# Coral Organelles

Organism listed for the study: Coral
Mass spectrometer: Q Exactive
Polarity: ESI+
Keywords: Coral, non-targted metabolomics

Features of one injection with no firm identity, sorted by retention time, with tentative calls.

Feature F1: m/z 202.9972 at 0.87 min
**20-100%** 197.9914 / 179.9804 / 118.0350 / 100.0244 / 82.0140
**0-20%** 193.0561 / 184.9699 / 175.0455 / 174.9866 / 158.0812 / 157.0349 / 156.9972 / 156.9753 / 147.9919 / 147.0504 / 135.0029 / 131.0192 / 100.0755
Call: Reads as magnesium adduct ion (MgC4H7N2O4S+). (p = 0.50)

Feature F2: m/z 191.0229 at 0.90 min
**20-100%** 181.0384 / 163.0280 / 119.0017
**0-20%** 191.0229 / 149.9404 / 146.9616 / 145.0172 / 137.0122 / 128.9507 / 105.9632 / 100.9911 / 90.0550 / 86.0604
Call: Reads as metal adduct ion. (p = 0.63)

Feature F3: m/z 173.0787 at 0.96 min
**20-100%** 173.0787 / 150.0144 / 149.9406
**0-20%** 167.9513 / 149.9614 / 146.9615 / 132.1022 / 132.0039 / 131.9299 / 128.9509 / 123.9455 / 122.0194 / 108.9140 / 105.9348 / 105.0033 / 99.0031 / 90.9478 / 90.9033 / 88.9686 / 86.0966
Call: Formula: undetermined. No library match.

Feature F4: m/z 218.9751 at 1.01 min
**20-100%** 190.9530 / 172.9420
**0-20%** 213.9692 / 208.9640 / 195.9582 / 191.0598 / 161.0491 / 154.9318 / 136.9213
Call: Reads as inorganic or metal-containing ion. (p = 0.80)

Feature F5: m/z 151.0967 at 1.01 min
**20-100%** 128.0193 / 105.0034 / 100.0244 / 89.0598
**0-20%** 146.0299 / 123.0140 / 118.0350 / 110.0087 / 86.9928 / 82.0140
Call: Composition C6H15O4+; not identified further. Some main peaks are unassigned, so the spectrum may be mixed.

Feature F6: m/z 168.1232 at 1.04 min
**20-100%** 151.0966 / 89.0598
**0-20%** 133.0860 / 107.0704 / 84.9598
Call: [M+NH4]+ of C6H14O4, probably Triethylene glycol, OCCOCCOCCO. Likely class: Organooxygen compounds. (p = 0.81).
Candidates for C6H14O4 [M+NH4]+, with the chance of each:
  Triethylene glycol, OCCOCCOCCO: 0.81
  not listed: 0.19
Annotated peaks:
  m/z 89.0598 C4H9O2+ (piece *CCOCCO)
  m/z 107.0704 C4H11O3+ (piece *OCCOCCO)
  m/z 133.0860 C6H13O3+
  m/z 151.0966 C6H15O4+

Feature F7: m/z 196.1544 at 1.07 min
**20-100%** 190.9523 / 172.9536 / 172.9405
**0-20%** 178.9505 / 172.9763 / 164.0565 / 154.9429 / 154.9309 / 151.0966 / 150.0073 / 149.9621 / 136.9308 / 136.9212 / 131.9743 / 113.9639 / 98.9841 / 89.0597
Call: Reads as inorganic or metal-containing ion. A better scan would help confirm this. (p = 0.78)

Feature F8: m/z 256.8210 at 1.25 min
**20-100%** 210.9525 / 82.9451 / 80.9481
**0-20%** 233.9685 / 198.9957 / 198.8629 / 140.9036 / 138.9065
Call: Reads as inorganic or metal-containing ion. (p = 0.80)
